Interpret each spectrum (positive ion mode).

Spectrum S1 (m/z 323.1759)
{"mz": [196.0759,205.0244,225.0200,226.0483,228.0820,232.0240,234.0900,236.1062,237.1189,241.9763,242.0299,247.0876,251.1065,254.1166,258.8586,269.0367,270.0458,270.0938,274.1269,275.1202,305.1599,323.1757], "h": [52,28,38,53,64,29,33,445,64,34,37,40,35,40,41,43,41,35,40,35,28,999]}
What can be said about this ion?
C20H23N2O2+; most likely C20H22N2O2 as [M+H]+. No structure assigned. This scan alone may not settle the call. Eluted at 93 s.
Peak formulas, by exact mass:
m/z 196.0759 C13H10NO+ (loss of C7H13NO)
m/z 234.0900 C16H12NO+ (loss of C4H11NO)
m/z 236.1062 C16H14NO+ (loss of C4H9NO)
m/z 251.1065 C17H15O2+ (loss of C3H8N2)
m/z 254.1166 C16H16NO2+ (loss of C4H7N)
m/z 323.1757 C20H23N2O2+ precursor
Chance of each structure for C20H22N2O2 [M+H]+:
Gelsemine, C=CC12CN(C)C3C4COC(CC41)C1(C(=O)Nc4ccccc41)C32 (0.17)
Mitoridine, CC=C1CN2C3CC45C(=O)C3C1CC2C4N(C)c1c(O)cccc15 (0.03)
C=CC12CN(C)C3C4OC(CC41)C1(CC32)C(=O)Nc2ccccc21 (0.03)
something else (0.77)

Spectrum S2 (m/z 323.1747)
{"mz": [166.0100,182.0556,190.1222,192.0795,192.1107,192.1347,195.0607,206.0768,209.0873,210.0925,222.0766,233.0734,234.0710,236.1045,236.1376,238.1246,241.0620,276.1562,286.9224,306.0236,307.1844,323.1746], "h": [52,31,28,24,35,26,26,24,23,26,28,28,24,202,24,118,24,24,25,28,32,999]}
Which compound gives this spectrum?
Ion formula probably C20H23N2O2+. This scan alone may not settle the call. Eluted at 62 s.

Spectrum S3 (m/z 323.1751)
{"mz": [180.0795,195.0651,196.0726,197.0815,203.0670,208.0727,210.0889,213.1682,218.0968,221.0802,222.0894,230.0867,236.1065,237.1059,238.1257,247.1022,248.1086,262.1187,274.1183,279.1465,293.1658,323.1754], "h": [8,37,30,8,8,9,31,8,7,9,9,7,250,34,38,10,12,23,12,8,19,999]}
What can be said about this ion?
C20H23N2O2+; most likely C20H22N2O2 as [M+H]+. No structure assigned. Eluted at 140 s.
Peak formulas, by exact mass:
m/z 236.1065 C16H14NO+ (loss of C4H9NO)
m/z 293.1658 C19H21N2O+ (loss of CH2O)
m/z 323.1754 C20H23N2O2+ precursor
Chance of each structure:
Gelsemine, C=CC12CN(C)C3C4COC(CC41)C1(C(=O)Nc4ccccc41)C32 as [M+H]+ (0.36)
CC=C1C[N+]2(C)CCC34C(=C(C=O)C1CC32)Nc1c(O)cccc14 as [M]+ (0.03)
something else (0.61)

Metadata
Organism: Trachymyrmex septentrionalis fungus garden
MS platform: maXis
Method: C18 reversed phase, ESI, maXis Q-TOF
Extract: dichloromethane/methanol
Material: fungus garden
Data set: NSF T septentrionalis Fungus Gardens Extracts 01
